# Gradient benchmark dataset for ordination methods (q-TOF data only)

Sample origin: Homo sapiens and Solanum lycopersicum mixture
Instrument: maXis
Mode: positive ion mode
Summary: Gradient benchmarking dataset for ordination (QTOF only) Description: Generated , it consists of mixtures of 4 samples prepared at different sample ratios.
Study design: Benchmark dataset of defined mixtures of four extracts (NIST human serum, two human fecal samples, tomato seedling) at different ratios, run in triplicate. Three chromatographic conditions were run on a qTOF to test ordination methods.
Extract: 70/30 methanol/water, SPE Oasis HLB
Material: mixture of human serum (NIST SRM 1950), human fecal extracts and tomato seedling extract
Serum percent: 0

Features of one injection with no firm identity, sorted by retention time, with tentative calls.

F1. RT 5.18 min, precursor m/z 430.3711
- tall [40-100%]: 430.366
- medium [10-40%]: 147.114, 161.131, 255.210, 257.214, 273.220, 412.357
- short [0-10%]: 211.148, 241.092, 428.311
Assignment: Ion formula C28H48NO2+; adduct and structure open.

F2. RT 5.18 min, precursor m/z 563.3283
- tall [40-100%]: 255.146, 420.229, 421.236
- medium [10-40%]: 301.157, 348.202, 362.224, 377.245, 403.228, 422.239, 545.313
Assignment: Mass differences fit H2O to 545.313. No confident formula. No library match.

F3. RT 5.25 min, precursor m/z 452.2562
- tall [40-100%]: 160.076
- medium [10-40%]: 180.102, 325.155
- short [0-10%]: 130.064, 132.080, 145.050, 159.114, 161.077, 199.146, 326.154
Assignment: Fragments with one fitting formula: 132.080 C9H10N+, 130.064 C9H8N+. No confident formula. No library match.

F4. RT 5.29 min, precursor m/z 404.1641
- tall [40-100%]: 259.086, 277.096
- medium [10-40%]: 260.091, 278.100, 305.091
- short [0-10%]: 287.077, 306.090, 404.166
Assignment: Likely formula C23H21N3O4 ([M+H]+, ion C23H22N3O4+).
Peak assignments: 259.086: C17H11N2O+; 277.096: C17H13N2O2+; 305.091: C18H13N2O3+ (loss of C5H9NO); 306.090: C22H12NO+ (loss of CH10N2O3)

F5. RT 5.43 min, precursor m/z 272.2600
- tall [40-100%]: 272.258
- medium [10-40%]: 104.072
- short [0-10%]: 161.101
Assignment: Ion formula C16H34NO2+; adduct and structure open. This scan alone may not settle the call.

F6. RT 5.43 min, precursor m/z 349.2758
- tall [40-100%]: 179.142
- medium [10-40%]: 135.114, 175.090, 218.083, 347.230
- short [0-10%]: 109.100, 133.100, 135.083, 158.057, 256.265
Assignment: Ion formula probably C22H37O3+.
Peak assignments: 109.100: C8H13+; 133.100: C10H13+; 179.142: C12H19O+

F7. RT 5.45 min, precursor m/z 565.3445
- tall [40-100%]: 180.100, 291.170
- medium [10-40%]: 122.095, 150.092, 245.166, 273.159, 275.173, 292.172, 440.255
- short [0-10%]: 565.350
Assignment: Ion formula probably C32H45N4O5+.
Peak assignments: 150.092: C9H12NO+; 180.100: C8H12N4O+•; 273.159: C16H21N2O2+; 291.170: C16H23N2O3+

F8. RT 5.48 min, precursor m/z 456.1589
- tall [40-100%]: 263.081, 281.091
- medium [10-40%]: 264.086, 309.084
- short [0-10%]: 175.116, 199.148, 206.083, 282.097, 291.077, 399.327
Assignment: Likely formula C26H21N3O5 ([M+H]+, ion C26H22N3O5+).
Structure candidates for C26H21N3O5 [M+H]+, most likely first: O=C(NC(Cc1ccccc1)C(=O)O)c1cc2c([nH]c3ccccc32)c(-c2ccc(CO)o2)n1 (in silico): 21%; not listed: 79%
Peak assignments: 263.081: C16H11N2O2+; 281.091: C16H13N2O3+; 291.077: C17H11N2O3+
